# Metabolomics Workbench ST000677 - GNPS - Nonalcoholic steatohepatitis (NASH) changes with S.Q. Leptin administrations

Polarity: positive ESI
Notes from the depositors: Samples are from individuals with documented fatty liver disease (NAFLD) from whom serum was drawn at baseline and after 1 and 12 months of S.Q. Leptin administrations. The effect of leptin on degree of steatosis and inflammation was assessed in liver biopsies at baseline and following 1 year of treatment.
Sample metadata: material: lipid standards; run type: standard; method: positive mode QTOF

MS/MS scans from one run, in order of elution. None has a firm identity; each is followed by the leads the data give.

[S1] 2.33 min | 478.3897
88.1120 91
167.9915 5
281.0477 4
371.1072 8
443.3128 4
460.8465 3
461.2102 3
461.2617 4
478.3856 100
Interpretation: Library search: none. Formula candidates: C29H52NO4+ (score 0.15, explains 36%). Fragments with one fitting formula: 88.1120 C5H14N+.

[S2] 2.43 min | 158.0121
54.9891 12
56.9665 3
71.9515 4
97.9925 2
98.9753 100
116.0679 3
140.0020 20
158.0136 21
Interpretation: Likely inorganic or metal-containing ion.

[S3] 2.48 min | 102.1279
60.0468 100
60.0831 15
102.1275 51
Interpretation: Ion formula probably C6H16N+.

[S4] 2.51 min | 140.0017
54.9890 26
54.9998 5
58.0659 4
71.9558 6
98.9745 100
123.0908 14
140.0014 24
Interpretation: Likely inorganic or metal-containing ion.

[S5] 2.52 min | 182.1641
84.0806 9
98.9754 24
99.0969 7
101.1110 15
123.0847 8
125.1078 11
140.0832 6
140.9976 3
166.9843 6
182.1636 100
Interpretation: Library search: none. Formula: undetermined. Fragments with one fitting formula: 125.1078 C7H13N2+, 84.0806 C5H10N+. Commonly read as 84.0806 (lysine or pipecolate immonium), though other structures fit.

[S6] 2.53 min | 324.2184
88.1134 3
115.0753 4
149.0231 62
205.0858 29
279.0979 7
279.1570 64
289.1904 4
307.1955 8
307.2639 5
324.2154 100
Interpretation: Ion formula probably C18H30NO4+. This scan alone may not settle the call.
Peak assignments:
- m/z 88.1134 C5H14N+
- m/z 115.0753 C6H11O2+
- m/z 149.0231 C8H5O3+
- m/z 279.1570 C16H23O4+ (C2H7N lost)
- m/z 324.2154 precursor

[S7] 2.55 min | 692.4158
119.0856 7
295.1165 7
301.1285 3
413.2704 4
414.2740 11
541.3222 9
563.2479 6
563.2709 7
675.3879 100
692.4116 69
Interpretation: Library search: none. Formula: undetermined. Losses from the precursor: NH3 to 675.3879. Fragments with one fitting formula: 119.0856 C9H11+.

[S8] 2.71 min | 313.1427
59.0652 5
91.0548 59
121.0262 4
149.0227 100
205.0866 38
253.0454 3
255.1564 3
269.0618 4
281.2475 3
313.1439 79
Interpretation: Likely Benzyl butyl phthalate, CCCCOC(=O)c1ccccc1C(=O)OCc1ccccc1 or a close isomer (C19H20O4, [M+H]+). Class: Benzene and substituted derivatives.
Ranked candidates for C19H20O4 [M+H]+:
- Benzyl butyl phthalate, CCCCOC(=O)c1ccccc1C(=O)OCc1ccccc1 0.45
- something else 0.55
Peak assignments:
- m/z 91.0548 C7H7+
- m/z 149.0227 C8H5O3+
- m/z 205.0866 C12H13O3+
- m/z 313.1439 precursor

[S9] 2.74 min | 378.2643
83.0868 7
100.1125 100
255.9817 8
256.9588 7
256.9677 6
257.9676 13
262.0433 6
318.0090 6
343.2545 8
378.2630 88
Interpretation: Ion C22H36NO4+, likely [M+H]+ of C22H35NO4; structure open. Class: Benzene and substituted derivatives. This scan alone may not settle the call.
Ranked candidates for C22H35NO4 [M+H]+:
- CCCCCCCCOC(=O)c1ccccc1C(=O)OCCN(CC)CC 0.14
- something else 0.86
Peak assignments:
- m/z 83.0868 C6H11+
- m/z 100.1125 C6H14N+
- m/z 378.2630 precursor

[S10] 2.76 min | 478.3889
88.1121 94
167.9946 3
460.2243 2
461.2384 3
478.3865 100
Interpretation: Ion formula probably C29H52NO4+.
Peak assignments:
- m/z 88.1121 C5H14N+
- m/z 478.3865 precursor

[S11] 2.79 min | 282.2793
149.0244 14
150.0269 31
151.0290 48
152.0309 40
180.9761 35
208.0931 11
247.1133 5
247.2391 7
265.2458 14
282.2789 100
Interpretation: Ion formula probably C18H36NO+. This scan alone may not settle the call. Some main peaks are unassigned, so the spectrum may be mixed.

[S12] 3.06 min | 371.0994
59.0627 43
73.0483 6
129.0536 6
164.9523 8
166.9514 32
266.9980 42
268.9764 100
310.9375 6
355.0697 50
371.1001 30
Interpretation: Likely siloxane background ion.

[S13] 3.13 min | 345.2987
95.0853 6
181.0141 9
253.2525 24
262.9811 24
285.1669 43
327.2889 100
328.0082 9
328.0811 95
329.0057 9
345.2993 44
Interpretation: Ion formula C20H41O4+; adduct and structure open. This scan alone may not settle the call.

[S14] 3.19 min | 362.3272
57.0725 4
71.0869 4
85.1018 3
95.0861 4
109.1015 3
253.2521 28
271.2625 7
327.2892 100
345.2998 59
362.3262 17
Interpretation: Probably MG 17:0, C20H40O4, as [M+NH4]+.
Peak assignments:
- m/z 253.2521 C17H33O+
- m/z 271.2625 C17H35O2+ (C3H9NO2 lost)
- m/z 327.2892 C20H39O3+ (H2O + NH3 lost)
- m/z 345.2998 C20H41O4+ (NH3 lost)
- m/z 362.3262 precursor

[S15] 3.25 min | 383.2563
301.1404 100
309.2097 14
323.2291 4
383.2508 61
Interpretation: Ion formula probably C20H40KO4+. This ion alone may not settle the call.

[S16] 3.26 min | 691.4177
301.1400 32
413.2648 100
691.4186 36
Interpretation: Ion formula probably C40H60NaO8+. This scan alone may not settle the call.

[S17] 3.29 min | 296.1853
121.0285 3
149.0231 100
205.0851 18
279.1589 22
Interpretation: Likely Dibutyl phthalate, CCCCOC(=O)c1ccccc1C(=O)OCCCC or a close isomer (C16H22O4, [M+NH4]+). Class: Benzene and substituted derivatives.
Ranked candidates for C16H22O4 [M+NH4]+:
- Dibutyl phthalate, CCCCOC(=O)c1ccccc1C(=O)OCCCC 0.45
- Diisobutyl phthalate, CC(C)COC(=O)c1ccccc1C(=O)OCC(C)C 0.03
- something else 0.52
Peak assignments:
- m/z 149.0231 C8H5O3+
- m/z 279.1589 C16H23O4+ (NH3 lost)

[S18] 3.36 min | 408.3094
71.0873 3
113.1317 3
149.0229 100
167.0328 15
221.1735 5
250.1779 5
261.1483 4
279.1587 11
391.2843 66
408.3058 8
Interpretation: Ion C24H42NO4+, likely [M+NH4]+ of C24H38O4; structure open. Class: Benzene and substituted derivatives.
Ranked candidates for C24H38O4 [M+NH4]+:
- Bis(2-ethylhexyl) terephthalate, CCCCC(CC)COC(=O)c1ccc(C(=O)OCC(CC)CCCC)cc1 0.30
- bis(2-ethylhexyl) benzene-1,3-dicarboxylate, CCCCC(CC)COC(=O)c1cccc(C(=O)OCC(CC)CCCC)c1 0.09
- dioctyl benzene-1,4-dicarboxylate, CCCCCCCCOC(=O)c1ccc(C(=O)OCCCCCCCC)cc1 0.06
- bis(6-methylheptyl) benzene-1,3-dicarboxylate, CC(C)CCCCCOC(=O)c1cccc(C(=O)OCCCCCC(C)C)c1 0.04
- dioctyl benzene-1,3-dicarboxylate, CCCCCCCCOC(=O)c1cccc(C(=O)OCCCCCCCC)c1 0.04
- something else 0.47
Peak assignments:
- m/z 149.0229 C8H5O3+
- m/z 167.0328 C8H7O4+
- m/z 221.1735 C11H25O4+
- m/z 250.1779 C15H24NO2+
- m/z 279.1587 C16H23O4+
- m/z 391.2843 C24H39O4+ (NH3 lost)
- m/z 408.3058 precursor

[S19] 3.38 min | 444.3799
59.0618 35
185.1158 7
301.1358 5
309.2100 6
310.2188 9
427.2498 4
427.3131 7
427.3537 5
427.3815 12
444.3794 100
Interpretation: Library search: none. Formula: undetermined. Losses from the precursor: NH3 to 427.3537. Fragments with one fitting formula: 59.0618 C2H7N2+.

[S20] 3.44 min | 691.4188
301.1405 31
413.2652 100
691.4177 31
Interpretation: Ion formula C40H60NaO8+; adduct and structure open. This scan alone may not settle the call.

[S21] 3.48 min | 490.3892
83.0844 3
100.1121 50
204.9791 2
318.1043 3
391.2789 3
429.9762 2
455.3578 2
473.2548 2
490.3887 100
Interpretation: Ion C30H52NO4+, likely [M+H]+ of C30H51NO4; structure open.
Peak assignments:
- m/z 83.0844 C6H11+
- m/z 100.1121 C6H14N+
- m/z 391.2789 C24H39O4+ (C6H13N lost)
- m/z 490.3887 precursor

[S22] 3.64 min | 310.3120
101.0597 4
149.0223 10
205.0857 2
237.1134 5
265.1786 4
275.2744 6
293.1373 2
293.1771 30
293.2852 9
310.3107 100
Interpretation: Ion formula probably C20H40NO+. This scan alone may not settle the call.

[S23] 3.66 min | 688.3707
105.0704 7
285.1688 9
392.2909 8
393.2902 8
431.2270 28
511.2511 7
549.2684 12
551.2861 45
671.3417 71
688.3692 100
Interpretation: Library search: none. Formula candidates: C43H50N3O5+ (score 0.13, explains 97%). Losses from the precursor: NH3 to 671.3417.

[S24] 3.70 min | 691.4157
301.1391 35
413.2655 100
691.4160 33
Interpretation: Ion formula probably C40H60NaO8+.

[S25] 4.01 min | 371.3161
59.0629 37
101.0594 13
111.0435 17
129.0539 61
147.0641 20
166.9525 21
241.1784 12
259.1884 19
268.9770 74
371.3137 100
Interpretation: Ion C22H43O4+, likely [M+H]+ of C22H42O4; structure open.

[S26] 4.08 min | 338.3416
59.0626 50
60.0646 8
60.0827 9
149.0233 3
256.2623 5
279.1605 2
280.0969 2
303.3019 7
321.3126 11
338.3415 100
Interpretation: Ion formula C22H44NO+; adduct and structure open.

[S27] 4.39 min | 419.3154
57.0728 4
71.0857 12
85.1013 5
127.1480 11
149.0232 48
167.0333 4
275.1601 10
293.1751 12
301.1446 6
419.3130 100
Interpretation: Likely Diisononyl phthalate, CC(C)CCCCCCOC(=O)c1ccccc1C(=O)OCCCCCCC(C)C or a close isomer (C26H42O4, [M+H]+). Class: Benzene and substituted derivatives.
Ranked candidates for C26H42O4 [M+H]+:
- Diisononyl phthalate, CC(C)CCCCCCOC(=O)c1ccccc1C(=O)OCCCCCCC(C)C 0.73
- Bis(3,5,5-trimethylhexyl) phthalate, CC(CCOC(=O)c1ccccc1C(=O)OCCC(C)CC(C)(C)C)CC(C)(C)C 0.08
- something else 0.19
Peak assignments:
- m/z 71.0857 C5H11+
- m/z 85.1013 C6H13+
- m/z 127.1480 C9H19+
- m/z 149.0232 C8H5O3+
- m/z 167.0333 C8H7O4+
- m/z 275.1601 C17H23O3+
- m/z 293.1751 C17H25O4+
- m/z 419.3130 precursor

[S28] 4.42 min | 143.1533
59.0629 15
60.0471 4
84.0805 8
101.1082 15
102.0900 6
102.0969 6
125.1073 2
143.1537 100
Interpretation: Ion C8H19N2+, likely [M+H]+ of C8H18N2; structure open.

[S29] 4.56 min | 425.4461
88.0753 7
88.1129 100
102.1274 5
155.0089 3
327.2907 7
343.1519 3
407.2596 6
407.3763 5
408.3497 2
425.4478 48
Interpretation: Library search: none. Formula candidates: C27H57N2O+ (score 0.11, explains 39%). Fragments with one fitting formula: 88.1129 C5H14N+, 88.0753 C4H10NO+.

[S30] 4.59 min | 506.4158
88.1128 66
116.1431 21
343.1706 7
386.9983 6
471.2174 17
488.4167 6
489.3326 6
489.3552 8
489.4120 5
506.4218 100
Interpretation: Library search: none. Formula candidates: C31H56NO4+ (score 0.10, explains 43%). Fragments with one fitting formula: 116.1431 C7H18N+, 88.1128 C5H14N+.

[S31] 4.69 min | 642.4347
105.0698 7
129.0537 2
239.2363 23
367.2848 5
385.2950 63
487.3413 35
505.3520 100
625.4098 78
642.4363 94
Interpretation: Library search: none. Formula candidates: C38H60NO7+ (score 0.47, explains 100%); C33H60N3O9+ (score 0.22, explains 100%); C36H61NNaO7+ (score 0.10, explains 100%). Losses from the precursor: NH3 to 625.4098.

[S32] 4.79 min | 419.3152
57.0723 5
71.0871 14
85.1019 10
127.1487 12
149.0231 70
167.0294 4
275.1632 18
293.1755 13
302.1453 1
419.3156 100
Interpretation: Likely Diisononyl phthalate, CC(C)CCCCCCOC(=O)c1ccccc1C(=O)OCCCCCCC(C)C or a close isomer (C26H42O4, [M+H]+). Class: Benzene and substituted derivatives.
Ranked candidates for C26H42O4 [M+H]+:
- Diisononyl phthalate, CC(C)CCCCCCOC(=O)c1ccccc1C(=O)OCCCCCCC(C)C 0.76
- Bis(3,5,5-trimethylhexyl) phthalate, CC(CCOC(=O)c1ccccc1C(=O)OCCC(C)CC(C)(C)C)CC(C)(C)C 0.08
- something else 0.16
Peak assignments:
- m/z 71.0871 C5H11+
- m/z 85.1019 C6H13+
- m/z 127.1487 C9H19+
- m/z 149.0231 C8H5O3+
- m/z 275.1632 C17H23O3+
- m/z 293.1755 C17H25O4+
- m/z 419.3156 precursor

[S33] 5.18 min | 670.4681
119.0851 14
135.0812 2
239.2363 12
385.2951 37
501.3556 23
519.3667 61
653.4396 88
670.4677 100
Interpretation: Ion formula probably C40H64NO7+.
Peak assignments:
- m/z 119.0851 C9H11+
- m/z 239.2363 C16H31O+
- m/z 385.2951 C22H41O5+
- m/z 501.3556 C31H49O5+
- m/z 519.3667 C31H51O6+
- m/z 653.4396 C40H61O7+ (NH3 lost)
- m/z 670.4677 precursor

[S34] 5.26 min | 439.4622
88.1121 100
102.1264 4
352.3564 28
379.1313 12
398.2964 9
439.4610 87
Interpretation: Ion formula C28H59N2O+; adduct and structure open. This scan alone may not settle the call.
Peak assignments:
- m/z 88.1121 C5H14N+
- m/z 352.3564 C23H46NO+ (C5H13N lost)
- m/z 439.4610 precursor
